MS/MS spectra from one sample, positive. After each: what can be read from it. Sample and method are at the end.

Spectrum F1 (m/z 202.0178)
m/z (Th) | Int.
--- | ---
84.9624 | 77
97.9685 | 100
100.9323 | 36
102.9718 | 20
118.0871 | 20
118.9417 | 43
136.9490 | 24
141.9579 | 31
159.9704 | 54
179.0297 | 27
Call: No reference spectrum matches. No formula scored well. Mass differences fit C3H6 to 159.9704. Eluted at 137 s.

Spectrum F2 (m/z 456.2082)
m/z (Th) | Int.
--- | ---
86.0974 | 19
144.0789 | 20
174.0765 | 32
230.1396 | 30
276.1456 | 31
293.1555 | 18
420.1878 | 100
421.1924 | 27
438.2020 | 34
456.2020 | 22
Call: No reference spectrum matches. No formula scored well. Mass differences fit 2 H2O to 420.1878, C6H12O6 to 276.1456. Low-mass fragments fit 86.0974 C5H12N+. Eluted at 154 s.

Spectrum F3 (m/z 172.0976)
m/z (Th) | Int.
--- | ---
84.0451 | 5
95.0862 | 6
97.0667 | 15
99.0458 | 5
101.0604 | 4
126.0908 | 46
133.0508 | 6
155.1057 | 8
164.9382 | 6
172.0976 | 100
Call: Best ion formula, uncertain: C8H14NO3+. Eluted at 161 s.
Annotated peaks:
  m/z 172.0976 C8H14NO3+ (precursor)
  m/z 126.0908 C7H12NO+ loss of CH2O2
  m/z 101.0604 C5H9O2+ loss of C3H5NO
  m/z 95.0862 C7H11+ loss of CH3NO3
  m/z 84.0451 C4H6NO+ loss of C4H8O2

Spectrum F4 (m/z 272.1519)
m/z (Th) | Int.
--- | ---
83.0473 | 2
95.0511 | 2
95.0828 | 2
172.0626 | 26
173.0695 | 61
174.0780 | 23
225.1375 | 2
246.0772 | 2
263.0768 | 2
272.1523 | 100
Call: [M+H]+ of C14H17N5O, probably 1,N6-4-Oxo-(2E)-nonenal-adenine, CCCCCC(=O)Cc1cnc2c3[nH]cnc3ncn12. Eluted at 179 s.
Possible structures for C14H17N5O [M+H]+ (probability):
  1,N6-4-Oxo-(2E)-nonenal-adenine, CCCCCC(=O)Cc1cnc2c3[nH]cnc3ncn12, p=74%
  something else, p=26%
Annotated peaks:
  m/z 272.1523 C14H18N5O+ (precursor)
  m/z 174.0780 C8H8N5+ (piece *Cc1cnc2c3[nH]cnc3ncn12)
  m/z 173.0695 C8H7N5+•
  m/z 172.0626 C8H6N5+ (piece *Cc1cnc2c3[nH]cnc3ncn12)

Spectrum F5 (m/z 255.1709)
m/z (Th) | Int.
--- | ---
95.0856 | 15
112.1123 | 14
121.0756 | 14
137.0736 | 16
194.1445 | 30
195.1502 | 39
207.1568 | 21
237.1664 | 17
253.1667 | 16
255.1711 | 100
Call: Best ion formula, uncertain: C13H23N2O3+. Eluted at 183 s.

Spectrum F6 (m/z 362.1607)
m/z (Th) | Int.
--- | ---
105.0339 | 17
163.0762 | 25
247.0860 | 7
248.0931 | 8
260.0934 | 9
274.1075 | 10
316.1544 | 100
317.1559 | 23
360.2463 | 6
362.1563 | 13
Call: Likely formula C19H23NO6 ([M+H]+, ion C19H24NO6+). Eluted at 223 s.
Annotated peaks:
  m/z 316.1544 C18H22NO4+ loss of CH2O2
  m/z 274.1075 C15H16NO4+ loss of C4H8O2
  m/z 260.0934 C14H14NO4+
  m/z 248.0931 C13H14NO4+
  m/z 163.0762 C10H11O2+
  m/z 105.0339 C7H5O+

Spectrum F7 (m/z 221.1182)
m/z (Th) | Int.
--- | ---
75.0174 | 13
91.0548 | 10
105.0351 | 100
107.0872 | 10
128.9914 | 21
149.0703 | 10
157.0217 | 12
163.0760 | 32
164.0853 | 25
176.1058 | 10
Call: Best ion formula, uncertain: C13H17O3+. This scan alone may not settle the call. Some main peaks are unassigned, so the spectrum may be mixed. Eluted at 270 s.

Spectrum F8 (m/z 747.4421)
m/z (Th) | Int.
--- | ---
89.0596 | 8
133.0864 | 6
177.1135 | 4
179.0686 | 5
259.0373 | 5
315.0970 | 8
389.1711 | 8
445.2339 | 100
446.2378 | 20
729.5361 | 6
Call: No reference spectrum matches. No formula scored well. Low-mass fragments fit 133.0864 C6H13O3+, 89.0596 C4H9O2+. Eluted at 371 s.

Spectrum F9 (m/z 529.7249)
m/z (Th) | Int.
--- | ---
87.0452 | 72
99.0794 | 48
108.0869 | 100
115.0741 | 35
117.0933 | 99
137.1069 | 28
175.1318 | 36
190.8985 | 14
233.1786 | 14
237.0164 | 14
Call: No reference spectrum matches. No formula scored well. Low-mass fragments fit 87.0452 C4H7O2+. Eluted at 521 s.

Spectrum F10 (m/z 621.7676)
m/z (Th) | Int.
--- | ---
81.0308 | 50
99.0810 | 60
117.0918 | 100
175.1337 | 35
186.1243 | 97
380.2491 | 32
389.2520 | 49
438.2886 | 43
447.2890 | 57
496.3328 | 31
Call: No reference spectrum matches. No formula scored well. Low-mass fragments fit 117.0918 C6H13O2+, 99.0810 C6H11O+. Eluted at 574 s.

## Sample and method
Sample origin: Homo sapiens
MS platform: maXis
Preparation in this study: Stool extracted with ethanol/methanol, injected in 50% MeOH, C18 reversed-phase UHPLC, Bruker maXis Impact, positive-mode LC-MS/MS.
Extract: ethanol extraction
Material: stool
Recent antibiotic use: <1 month
Data set: CMI - UVA Fecal Metabolomics 10.11.2018
Keywords: CMI, GNPS, Fecal, Metabolomics
Accession: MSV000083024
